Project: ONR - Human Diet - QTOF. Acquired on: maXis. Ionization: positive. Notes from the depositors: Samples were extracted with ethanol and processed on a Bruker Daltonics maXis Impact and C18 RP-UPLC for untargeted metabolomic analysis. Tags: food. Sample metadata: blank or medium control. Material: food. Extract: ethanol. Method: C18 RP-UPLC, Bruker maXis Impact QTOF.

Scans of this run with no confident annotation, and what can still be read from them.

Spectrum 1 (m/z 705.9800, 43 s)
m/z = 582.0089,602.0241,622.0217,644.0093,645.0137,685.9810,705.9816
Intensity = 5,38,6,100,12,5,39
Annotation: Formula: undetermined. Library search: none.

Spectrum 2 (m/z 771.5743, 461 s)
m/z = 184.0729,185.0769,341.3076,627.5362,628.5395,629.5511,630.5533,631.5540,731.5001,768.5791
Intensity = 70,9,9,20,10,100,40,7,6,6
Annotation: Tentative composition C43H81NO8P+. The selected precursor is its M+1 isotope peak. Confidence 0.77.

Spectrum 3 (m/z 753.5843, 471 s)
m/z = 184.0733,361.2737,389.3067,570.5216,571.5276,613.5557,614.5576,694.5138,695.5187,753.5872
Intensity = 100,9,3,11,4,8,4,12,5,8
ion = -,-,-,C36H69NNaO2+ (C5H14NO4P lost),-,-,-,C38H74NNaO6P+ (C3H9N lost),-,C41H83N2NaO6P+ precursor
Annotation: Tentative composition C41H83N2NaO6P+. Likely class: Sphingolipids. Confidence 0.81.

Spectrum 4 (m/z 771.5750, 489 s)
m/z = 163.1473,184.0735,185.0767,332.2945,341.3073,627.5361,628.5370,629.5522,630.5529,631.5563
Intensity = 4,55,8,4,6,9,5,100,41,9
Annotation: Tentative composition C43H81NO8P+. The selected precursor is its M+1 isotope peak. Confidence 0.61.

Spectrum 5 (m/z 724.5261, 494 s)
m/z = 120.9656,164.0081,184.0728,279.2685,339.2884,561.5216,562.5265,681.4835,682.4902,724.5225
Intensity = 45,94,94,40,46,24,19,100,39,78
ion = -,C2H8NNaO4P+,-,C19H35O+,-,C35H70NaO3+ (C4H6NO4P lost),-,C37H71NaO7P+ (C2H5N lost),-,C39H76NNaO7P+ precursor
Annotation: Tentative composition C39H76NNaO7P+. Likely class: Glycerophospholipids. Confidence 0.69.

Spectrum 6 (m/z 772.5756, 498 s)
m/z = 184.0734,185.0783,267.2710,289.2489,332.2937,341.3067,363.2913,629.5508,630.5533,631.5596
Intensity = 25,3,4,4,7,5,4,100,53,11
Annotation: Tentative composition C43H81NO8P+. The selected precursor is its M+2 isotope peak. Confidence 0.72.

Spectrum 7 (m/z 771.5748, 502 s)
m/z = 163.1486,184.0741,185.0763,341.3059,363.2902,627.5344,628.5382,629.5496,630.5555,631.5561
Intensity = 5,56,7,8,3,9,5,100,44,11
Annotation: Ion formula C43H81NO8P+; adduct and structure open. Likely class: Glycerophospholipids. The selected precursor is its M+1 isotope peak. Confidence 0.92.

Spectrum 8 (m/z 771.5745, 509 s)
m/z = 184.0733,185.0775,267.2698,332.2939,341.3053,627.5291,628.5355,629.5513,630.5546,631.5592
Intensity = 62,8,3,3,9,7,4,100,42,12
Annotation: Ion formula C43H81NO8P+; adduct and structure open. Likely class: Glycerophospholipids. The selected precursor is its M+1 isotope peak. Confidence 0.95.

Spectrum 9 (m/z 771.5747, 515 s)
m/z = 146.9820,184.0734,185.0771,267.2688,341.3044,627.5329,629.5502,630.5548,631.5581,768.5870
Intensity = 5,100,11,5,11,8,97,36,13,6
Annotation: Tentative composition C43H81NO8P+. The selected precursor is its M+1 isotope peak. Confidence 0.74.

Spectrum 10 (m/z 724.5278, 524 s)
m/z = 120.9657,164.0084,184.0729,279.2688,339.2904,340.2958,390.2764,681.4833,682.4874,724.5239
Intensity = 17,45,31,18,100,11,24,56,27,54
ion = -,C2H8NNaO4P+,-,C19H35O+,C21H39O3+,-,-,C37H71NaO7P+ (C2H5N lost),-,C39H76NNaO7P+ precursor
Annotation: Tentative composition C39H76NNaO7P+. Likely class: Glycerophospholipids. Confidence 0.69.

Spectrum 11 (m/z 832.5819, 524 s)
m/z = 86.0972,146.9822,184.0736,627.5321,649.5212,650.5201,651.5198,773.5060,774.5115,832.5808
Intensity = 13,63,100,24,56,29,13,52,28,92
ion = C5H12N+,C2H5NaO4P+,-,C39H72NaO4+,C43H69O4+ (C3H15NNaO4P lost),-,-,-,-,C46H84NNaO8P+ precursor
Annotation: Tentative composition C46H84NNaO8P+. Likely class: Glycerophospholipids. Confidence 0.61.

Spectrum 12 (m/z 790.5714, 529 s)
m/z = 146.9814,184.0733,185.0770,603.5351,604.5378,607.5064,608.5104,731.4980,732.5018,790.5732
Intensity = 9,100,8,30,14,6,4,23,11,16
ion = C2H5NaO4P+,-,-,-,-,-,-,C41H73NaO7P+ (C3H9N lost),-,C44H82NNaO7P+ precursor
Annotation: Tentative composition C44H82NNaO7P+. Likely class: Glycerophospholipids. Confidence 0.74.

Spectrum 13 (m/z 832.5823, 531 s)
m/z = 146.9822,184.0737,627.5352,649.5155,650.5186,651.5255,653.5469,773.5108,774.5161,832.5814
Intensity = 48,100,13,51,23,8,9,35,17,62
ion = C2H5NaO4P+,-,-,-,-,-,-,C43H75NaO8P+ (C3H9N lost),C43H76NaO8P+•,C46H84NNaO8P+ precursor
Annotation: Tentative composition C46H84NNaO8P+. Likely class: Glycerophospholipids. Confidence 0.61.

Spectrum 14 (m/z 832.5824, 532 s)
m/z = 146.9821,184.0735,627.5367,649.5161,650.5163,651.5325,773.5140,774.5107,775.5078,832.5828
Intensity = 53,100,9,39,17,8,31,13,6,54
ion = C2H5NaO4P+,-,C41H71O4+,-,-,-,-,-,-,-
Annotation: Tentative composition C46H84NNaO8P+. Likely class: Glycerophospholipids. Confidence 0.61.

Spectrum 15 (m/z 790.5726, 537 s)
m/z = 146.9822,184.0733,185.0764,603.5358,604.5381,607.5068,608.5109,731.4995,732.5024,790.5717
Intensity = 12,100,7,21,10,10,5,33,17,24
ion = C2H5NaO4P+,-,-,C39H71O4+ (C5H11NNaO3P lost),-,-,-,C41H73NaO7P+ (C3H9N lost),-,C44H82NNaO7P+ precursor
Annotation: Tentative composition C44H82NNaO7P+. Confidence 0.74.

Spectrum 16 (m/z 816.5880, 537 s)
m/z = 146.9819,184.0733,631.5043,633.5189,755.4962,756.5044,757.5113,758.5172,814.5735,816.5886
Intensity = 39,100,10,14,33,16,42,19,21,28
ion = C2H5NaO4P+,-,-,-,-,-,-,-,-,C46H84NNaO7P+ precursor
Annotation: Tentative composition C46H84NNaO7P+. Likely class: Glycerophospholipids. Confidence 0.82.

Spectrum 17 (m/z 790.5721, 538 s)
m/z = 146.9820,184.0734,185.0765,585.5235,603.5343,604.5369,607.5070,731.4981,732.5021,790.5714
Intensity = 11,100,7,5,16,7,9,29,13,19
ion = C2H5NaO4P+,-,-,-,-,-,-,C41H73NaO7P+ (C3H9N lost),-,C44H82NNaO7P+ precursor
Annotation: Tentative composition C44H82NNaO7P+. Likely class: Glycerophospholipids. Confidence 0.74.

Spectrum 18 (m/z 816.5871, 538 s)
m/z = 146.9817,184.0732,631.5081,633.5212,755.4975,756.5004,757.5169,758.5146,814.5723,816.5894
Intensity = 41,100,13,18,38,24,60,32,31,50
ion = C2H5NaO4P+,-,-,-,-,-,C43H75NaO7P+ (C3H9N lost),-,-,C46H84NNaO7P+ precursor
Annotation: Tentative composition C46H84NNaO7P+. Confidence 0.82.

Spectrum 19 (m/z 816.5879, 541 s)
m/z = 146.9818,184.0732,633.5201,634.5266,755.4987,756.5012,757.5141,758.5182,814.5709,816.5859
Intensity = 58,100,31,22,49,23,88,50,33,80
ion = C2H5NaO4P+,-,-,-,-,-,C43H75NaO7P+ (C3H9N lost),-,-,C46H84NNaO7P+ precursor
Annotation: Tentative composition C46H84NNaO7P+. Likely class: Glycerophospholipids. Confidence 0.82.

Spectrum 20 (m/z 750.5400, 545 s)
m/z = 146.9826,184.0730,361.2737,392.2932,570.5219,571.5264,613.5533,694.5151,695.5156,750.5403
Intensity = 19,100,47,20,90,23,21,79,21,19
ion = -,-,C23H37O3+,C20H43NO4P+,-,-,C41H73O3+ (C2H4NO4P lost),C40H73NO6P+ (C3H4O lost),-,C43H77NO7P+ precursor
Annotation: Tentative composition C43H77NO7P+. This scan alone may not settle the call. Confidence 0.59.

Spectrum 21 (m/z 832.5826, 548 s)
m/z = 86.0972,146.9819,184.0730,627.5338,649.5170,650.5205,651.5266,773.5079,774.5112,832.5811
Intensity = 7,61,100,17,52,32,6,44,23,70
ion = C5H12N+,C2H5NaO4P+,-,-,-,-,-,C43H75NaO8P+ (C3H9N lost),-,C46H84NNaO8P+ precursor
Annotation: Tentative composition C46H84NNaO8P+. Likely class: Glycerophospholipids. Confidence 0.61.

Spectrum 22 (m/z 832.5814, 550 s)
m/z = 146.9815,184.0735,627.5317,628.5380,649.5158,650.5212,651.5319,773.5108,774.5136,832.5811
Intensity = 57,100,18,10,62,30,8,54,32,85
ion = C2H5NaO4P+,-,C39H72NaO4+,-,-,-,-,C43H75NaO8P+ (C3H9N lost),-,C46H84NNaO8P+ precursor
Annotation: Tentative composition C46H84NNaO8P+. Likely class: Glycerophospholipids. Confidence 0.61.

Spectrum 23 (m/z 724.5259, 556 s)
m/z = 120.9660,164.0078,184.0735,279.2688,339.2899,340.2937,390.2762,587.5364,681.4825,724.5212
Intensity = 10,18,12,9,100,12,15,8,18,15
ion = -,C2H8NNaO4P+,-,C19H35O+,C21H39O3+,-,-,C37H72NaO3+ (C2H4NO4P lost),C37H71NaO7P+ (C2H5N lost),C39H76NNaO7P+ precursor
Annotation: Tentative composition C39H76NNaO7P+. Likely class: Glycerophospholipids. Confidence 0.69.

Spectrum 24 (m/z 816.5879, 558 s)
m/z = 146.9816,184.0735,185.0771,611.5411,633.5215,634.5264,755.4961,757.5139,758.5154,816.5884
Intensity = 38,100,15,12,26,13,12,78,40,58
ion = C2H5NaO4P+,-,-,C41H71O3+,-,-,-,C43H75NaO7P+ (C3H9N lost),-,C46H84NNaO7P+ precursor
Annotation: Tentative composition C46H84NNaO7P+. Likely class: Glycerophospholipids. Confidence 0.82.

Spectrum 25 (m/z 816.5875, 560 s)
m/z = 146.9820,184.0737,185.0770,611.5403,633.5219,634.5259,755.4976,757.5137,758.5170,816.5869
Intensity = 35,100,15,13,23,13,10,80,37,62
ion = C2H5NaO4P+,-,-,C41H71O3+,-,-,-,C43H75NaO7P+ (C3H9N lost),-,C46H84NNaO7P+ precursor
Annotation: Tentative composition C46H84NNaO7P+. Confidence 0.66.

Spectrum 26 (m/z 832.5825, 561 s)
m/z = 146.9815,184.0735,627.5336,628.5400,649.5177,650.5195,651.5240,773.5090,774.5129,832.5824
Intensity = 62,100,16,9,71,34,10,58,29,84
ion = C2H5NaO4P+,-,-,C35H76NNaO4P+,-,-,-,C43H75NaO8P+ (C3H9N lost),-,C46H84NNaO8P+ precursor
Annotation: Tentative composition C46H84NNaO8P+. Likely class: Glycerophospholipids. Confidence 0.61.

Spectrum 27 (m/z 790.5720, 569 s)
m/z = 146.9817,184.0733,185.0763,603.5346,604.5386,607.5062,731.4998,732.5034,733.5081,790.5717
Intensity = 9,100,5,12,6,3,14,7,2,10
ion = C2H5NaO4P+,-,-,-,-,-,C41H73NaO7P+ (C3H9N lost),-,-,C44H82NNaO7P+ precursor
Annotation: Tentative composition C44H82NNaO7P+. Likely class: Glycerophospholipids. Confidence 0.74.

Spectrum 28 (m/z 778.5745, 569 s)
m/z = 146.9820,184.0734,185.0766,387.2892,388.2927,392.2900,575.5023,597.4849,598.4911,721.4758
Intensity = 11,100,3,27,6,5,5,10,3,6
ion = -,-,-,C25H39O3+,-,-,C37H67O4+,C32H70O7P+ (C13H11N lost),-,-
Annotation: Tentative composition C45H81NO7P+.

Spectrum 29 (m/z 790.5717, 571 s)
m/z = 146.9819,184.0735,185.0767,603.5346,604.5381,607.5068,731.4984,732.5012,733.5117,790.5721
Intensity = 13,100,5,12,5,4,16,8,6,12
ion = C2H5NaO4P+,-,-,-,-,-,C41H73NaO7P+ (C3H9N lost),-,C41H75NaO7P+ (C3H7N lost),C44H82NNaO7P+ precursor
Annotation: Tentative composition C44H82NNaO7P+. Confidence 0.74.

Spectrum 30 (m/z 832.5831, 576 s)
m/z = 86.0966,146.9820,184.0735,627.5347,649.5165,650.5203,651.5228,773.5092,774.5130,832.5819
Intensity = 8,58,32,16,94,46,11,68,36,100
ion = C5H12N+,C2H5NaO4P+,-,-,-,-,-,C43H75NaO8P+ (C3H9N lost),-,C46H84NNaO8P+ precursor
Annotation: Tentative composition C46H84NNaO8P+. Likely class: Glycerophospholipids. Confidence 0.77.
